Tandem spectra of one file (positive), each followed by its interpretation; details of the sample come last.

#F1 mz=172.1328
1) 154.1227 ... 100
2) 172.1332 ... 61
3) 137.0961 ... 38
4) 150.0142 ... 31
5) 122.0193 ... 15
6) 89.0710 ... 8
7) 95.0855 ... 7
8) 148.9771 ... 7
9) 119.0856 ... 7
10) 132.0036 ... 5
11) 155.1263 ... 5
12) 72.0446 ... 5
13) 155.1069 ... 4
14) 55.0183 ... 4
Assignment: Likely gabapentin, NCC1(CC(=O)O)CCCCC1 or a close isomer (C9H17NO2, [M+H]+). Class: Carboxylic acids and derivatives. Estimated probability 0.86. Eluted at 4.5 min.
Chance of each structure for C9H17NO2 [M+H]+: gabapentin, NCC1(CC(=O)O)CCCCC1 (47%) | not listed (53%)
Peaks: 172.1332: precursor | 155.1069: C9H15O2+ (loss of NH3) | 154.1227: C9H16NO+ (loss of H2O) | 137.0961: C9H13O+ (loss of H2O + NH3) | 119.0856: C9H11+ (loss of 2 H2O + NH3) | 95.0855: C7H11+ (loss of C2H7NO2) | 72.0446: C3H6NO+ | 55.0183: C3H3O+

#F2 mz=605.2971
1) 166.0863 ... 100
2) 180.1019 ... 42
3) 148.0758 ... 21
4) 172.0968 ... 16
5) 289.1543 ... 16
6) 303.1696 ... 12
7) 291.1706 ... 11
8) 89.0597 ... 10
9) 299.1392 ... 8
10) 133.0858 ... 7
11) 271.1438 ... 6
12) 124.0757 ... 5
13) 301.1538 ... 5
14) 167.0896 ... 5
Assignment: Ion C33H41N4O7+, likely [M+H]+ of C33H40N4O7; structure open. Class: Tetrapyrroles and derivatives. Estimated probability 0.89. Eluted at 4.5 min.
Peaks: 303.1696: C17H23N2O3+ | 301.1538: C17H21N2O3+ | 299.1392: C17H19N2O3+ | 291.1706: C16H23N2O3+ | 289.1543: C16H21N2O3+ | 271.1438: C16H19N2O2+ | 180.1019: C10H14NO2+ | 172.0968: C8H14NO3+ | 166.0863: C9H12NO2+ | 148.0758: C9H10NO+ | 124.0757: C7H10NO+

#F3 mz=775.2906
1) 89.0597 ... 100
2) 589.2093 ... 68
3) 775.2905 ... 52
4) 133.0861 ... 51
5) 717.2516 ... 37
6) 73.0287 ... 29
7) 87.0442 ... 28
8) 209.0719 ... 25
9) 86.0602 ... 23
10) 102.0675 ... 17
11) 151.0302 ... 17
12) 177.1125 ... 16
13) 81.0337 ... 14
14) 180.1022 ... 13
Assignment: Ion C37H48N6NaO7S2+, likely [M+Na]+ of C37H48N6O7S2; structure open. Class: Carboxylic acids and derivatives. Another ion of the same compound would help confirm this. Estimated probability 0.90. Eluted at 4.5 min.
Peaks: 775.2905: precursor | 180.1022: C10H14NO2+ | 151.0302: C5H8N2NaS+ | 87.0442: C4H7O2+ | 86.0602: C4H8NO+ | 81.0337: C5H5O+ | 73.0287: C3H5O2+

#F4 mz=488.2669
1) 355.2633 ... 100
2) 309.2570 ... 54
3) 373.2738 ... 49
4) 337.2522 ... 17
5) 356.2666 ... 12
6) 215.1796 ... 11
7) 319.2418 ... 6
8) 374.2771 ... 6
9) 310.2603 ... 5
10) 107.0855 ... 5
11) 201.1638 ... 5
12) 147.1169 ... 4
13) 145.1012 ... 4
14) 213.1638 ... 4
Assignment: Ion C24H42NO7S+, likely [M+NH4]+ of C24H38O7S; structure open. Eluted at 4.6 min.

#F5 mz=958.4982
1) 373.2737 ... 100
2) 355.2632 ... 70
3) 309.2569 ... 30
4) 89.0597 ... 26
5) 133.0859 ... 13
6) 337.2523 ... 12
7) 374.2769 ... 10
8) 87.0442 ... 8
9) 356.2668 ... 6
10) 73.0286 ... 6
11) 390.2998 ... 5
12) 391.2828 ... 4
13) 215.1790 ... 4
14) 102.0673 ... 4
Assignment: Ion C48H80NO14S2+, likely [2M+NH4]+ of C24H38O7S; structure open. Class: Steroids and steroid derivatives. Another ion of the same compound would help confirm this. Estimated probability 0.73. Eluted at 4.6 min.
Peaks: 391.2828: C24H39O4+ | 390.2998: C24H40NO3+ | 373.2737: C24H37O3+ | 355.2632: C24H35O2+ | 337.2523: C24H33O+ | 309.2569: C23H33+ | 87.0442: C4H7O2+ | 73.0286: C3H5O2+

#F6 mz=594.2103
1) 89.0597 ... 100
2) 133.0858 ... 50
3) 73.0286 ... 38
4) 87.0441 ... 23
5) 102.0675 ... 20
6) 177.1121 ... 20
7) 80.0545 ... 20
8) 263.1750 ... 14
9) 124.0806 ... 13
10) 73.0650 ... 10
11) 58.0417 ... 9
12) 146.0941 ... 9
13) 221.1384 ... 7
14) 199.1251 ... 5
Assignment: By mass alone: 133.0858 C6H13O3+, 89.0597 C4H9O2+, 87.0441 C4H7O2+, 73.0650 C4H9O+, 73.0286 C3H5O2+. Often a marker: 133.0858 (polyethylene glycol unit), 89.0597 (polyethylene glycol unit); isomers are possible. Eluted at 4.6 min.

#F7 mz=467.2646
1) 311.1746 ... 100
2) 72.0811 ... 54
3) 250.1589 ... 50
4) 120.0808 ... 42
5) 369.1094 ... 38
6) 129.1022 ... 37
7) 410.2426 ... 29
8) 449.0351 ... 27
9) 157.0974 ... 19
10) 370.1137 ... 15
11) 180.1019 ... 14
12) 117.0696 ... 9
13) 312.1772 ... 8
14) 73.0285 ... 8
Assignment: Best ion formula, uncertain: C26H35N4O4+. Estimated probability 0.55. Eluted at 4.6 min.
Peaks: 410.2426: C24H32N3O3+ (loss of C2H3NO) | 311.1746: C19H23N2O2+ | 250.1589: C18H20N+ | 180.1019: C10H14NO2+ | 157.0974: C7H13N2O2+ | 129.1022: C6H13N2O+ | 120.0808: C8H10N+ | 117.0696: C9H9+ | 73.0285: C3H5O2+ | 72.0811: C4H10N+

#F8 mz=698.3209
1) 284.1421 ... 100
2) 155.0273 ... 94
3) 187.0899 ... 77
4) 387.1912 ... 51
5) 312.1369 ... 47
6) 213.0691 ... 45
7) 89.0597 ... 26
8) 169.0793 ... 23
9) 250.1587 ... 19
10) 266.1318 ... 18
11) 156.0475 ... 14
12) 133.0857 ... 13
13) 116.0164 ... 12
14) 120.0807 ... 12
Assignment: Ion C35H48N5O8S+, likely [M+H]+ of C35H47N5O8S; structure open. Class: Carboxylic acids and derivatives. Estimated probability 0.88. Eluted at 4.7 min.
Chance of each structure for C35H47N5O8S [M+H]+: CC(C)C(NC(=O)N(C)Cc1csc(C(C)(C)O)n1)C(=O)NC(Cc1ccccc1)CC(O)C(Cc1ccccc1)NC(=O)OCC(=O)O (in silico) (18%) | not listed (82%)
Peaks: 266.1318: C13H20N3OS+ | 187.0899: C8H15N2OS+ | 169.0793: C8H13N2S+ | 156.0475: C7H10NOS+ | 155.0273: C6H7N2OS+ | 120.0807: C8H10N+ | 116.0164: C4H6NOS+

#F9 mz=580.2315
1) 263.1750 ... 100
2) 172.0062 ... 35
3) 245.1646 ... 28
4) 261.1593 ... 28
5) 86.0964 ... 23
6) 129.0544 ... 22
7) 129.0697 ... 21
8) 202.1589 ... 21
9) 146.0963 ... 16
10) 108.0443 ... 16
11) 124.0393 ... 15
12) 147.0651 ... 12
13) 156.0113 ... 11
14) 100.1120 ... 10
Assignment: Best ion formula, uncertain: C27H38N3O9S+. Estimated probability 0.58. Eluted at 4.5 min.
Peaks: 263.1750: C15H23N2O2+ | 261.1593: C15H21N2O2+ | 245.1646: C15H21N2O+ | 202.1589: C14H20N+ | 172.0062: C6H6NO3S+ | 156.0113: C6H6NO2S+ | 147.0651: C6H11O4+ | 146.0963: C10H12N+ | 129.0697: C10H9+ | 129.0544: C6H9O3+ | 124.0393: C6H6NO2+ | 108.0443: C6H6NO+ | 100.1120: C6H14N+ | 86.0964: C5H12N+

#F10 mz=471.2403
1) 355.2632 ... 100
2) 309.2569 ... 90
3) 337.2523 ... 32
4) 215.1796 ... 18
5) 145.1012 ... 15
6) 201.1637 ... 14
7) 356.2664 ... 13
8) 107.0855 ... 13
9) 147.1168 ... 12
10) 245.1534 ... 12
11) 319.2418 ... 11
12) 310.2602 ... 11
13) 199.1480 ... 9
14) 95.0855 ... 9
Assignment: Ion C24H39O7S+, likely [M+H]+ of C24H38O7S; structure open. Class: Steroids and steroid derivatives. Estimated probability 0.85. Eluted at 4.6 min.
Chance of each structure for C24H38O7S [M+H]+: CC(CCC(=O)O)C1CCC2C3CCC4CC(OS(=O)(=O)O)CCC4(C)C3CC(=O)C12C (in silico) (13%) | not listed (87%)
Peaks: 309.2569: C23H33+ | 245.1534: C16H21O2+ | 215.1796: C16H23+ | 201.1637: C15H21+ | 199.1480: C15H19+ | 147.1168: C11H15+ | 145.1012: C11H13+ | 107.0855: C8H11+ | 95.0855: C7H11+

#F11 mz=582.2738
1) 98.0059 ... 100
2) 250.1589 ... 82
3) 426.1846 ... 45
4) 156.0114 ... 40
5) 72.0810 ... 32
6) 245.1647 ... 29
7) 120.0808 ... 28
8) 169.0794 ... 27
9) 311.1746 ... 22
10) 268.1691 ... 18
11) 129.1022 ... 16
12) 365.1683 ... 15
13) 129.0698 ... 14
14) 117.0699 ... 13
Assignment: Tentatively CNC(=O)NC(C(=O)NC(Cc1ccccc1)CC(O)C(Cc1ccccc1)NC(=O)OCc1cncs1)C(C)C (C30H39N5O5S, [M+H]+). Class: Carboxylic acids and derivatives. Estimated probability 0.60. Eluted at 4.6 min.
Chance of each structure for C30H39N5O5S [M+H]+: CNC(=O)NC(C(=O)NC(Cc1ccccc1)CC(O)C(Cc1ccccc1)NC(=O)OCc1cncs1)C(C)C (60%) | not listed (40%)
Peaks: 426.1846: C23H28N3O3S+ | 365.1683: C22H25N2OS+ | 245.1647: C15H21N2O+ | 169.0794: C8H13N2S+ | 156.0114: C6H6NO2S+ | 129.1022: C6H13N2O+ | 129.0698: C10H9+ | 120.0808: C8H10N+ | 117.0699: C9H9+ | 98.0059: C4H4NS+ | 72.0810: C4H10N+

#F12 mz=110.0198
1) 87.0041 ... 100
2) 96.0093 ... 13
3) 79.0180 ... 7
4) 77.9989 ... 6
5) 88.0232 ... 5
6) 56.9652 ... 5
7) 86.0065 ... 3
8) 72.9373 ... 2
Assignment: Reads as magnesium adduct ion (MgC2H4N3O+). Estimated probability 0.92. Eluted at 4.5 min.

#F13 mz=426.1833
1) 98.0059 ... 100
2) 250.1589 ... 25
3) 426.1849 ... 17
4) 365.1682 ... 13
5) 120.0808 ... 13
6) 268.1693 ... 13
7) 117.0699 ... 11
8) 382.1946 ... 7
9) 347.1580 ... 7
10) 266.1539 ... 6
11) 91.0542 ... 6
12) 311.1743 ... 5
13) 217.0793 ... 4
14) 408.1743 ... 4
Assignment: Ion C23H28N3O3S+, likely [M+H]+ of C23H27N3O3S; structure open. Class: Benzene and substituted derivatives. Estimated probability 1.00. Eluted at 4.6 min.
Chance of each structure for C23H27N3O3S [M+H]+: NC(Cc1ccccc1)CC(O)C(Cc1ccccc1)NC(=O)OCc1cncs1 (28%) | NC(Cc1ccccc1)C(O)CC(Cc1ccccc1)NC(=O)OCc1cncs1 (21%) | not listed (51%)
Peaks: 426.1849: precursor | 382.1946: C22H28N3OS+ (loss of CO2) | 365.1682: C22H25N2OS+ (loss of CH3NO2) | 347.1580: C22H23N2S+ (loss of CH5NO3) | 311.1743: C19H23N2O2+ | 217.0793: C12H13N2S+ | 120.0808: C8H10N+ | 117.0699: C9H9+ | 98.0059: C4H4NS+ | 91.0542: C7H7+

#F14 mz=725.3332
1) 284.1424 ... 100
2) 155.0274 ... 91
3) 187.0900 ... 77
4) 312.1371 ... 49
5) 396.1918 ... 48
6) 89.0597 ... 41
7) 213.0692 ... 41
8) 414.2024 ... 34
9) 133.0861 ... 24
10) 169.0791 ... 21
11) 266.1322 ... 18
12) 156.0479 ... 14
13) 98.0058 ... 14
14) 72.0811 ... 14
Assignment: By mass alone: 133.0861 C6H13O3+, 89.0597 C4H9O2+, 72.0811 C4H10N+. Often a marker: 133.0861 (polyethylene glycol unit), 89.0597 (polyethylene glycol unit); isomers are possible. Eluted at 4.7 min.

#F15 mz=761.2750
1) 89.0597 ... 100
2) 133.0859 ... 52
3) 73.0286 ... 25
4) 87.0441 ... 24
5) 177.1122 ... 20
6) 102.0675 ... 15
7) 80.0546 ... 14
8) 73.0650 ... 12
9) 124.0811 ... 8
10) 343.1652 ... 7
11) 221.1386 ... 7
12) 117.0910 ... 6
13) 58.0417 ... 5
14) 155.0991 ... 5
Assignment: By mass alone: 133.0859 C6H13O3+, 117.0910 C6H13O2+, 89.0597 C4H9O2+, 87.0441 C4H7O2+, 73.0650 C4H9O+, 73.0286 C3H5O2+. Often a marker: 133.0859 (polyethylene glycol unit), 89.0597 (polyethylene glycol unit); isomers are possible. Eluted at 4.5 min.

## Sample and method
Organism or sample type: Homo sapiens
Acquired on: Q Exactive
Sample metadata: treatment: stored dry (no buffer); material: stool; method: C18 RP UHPLC positive, Q Exactive
Project: Neurogerm Core buffer-stored samples.
MassIVE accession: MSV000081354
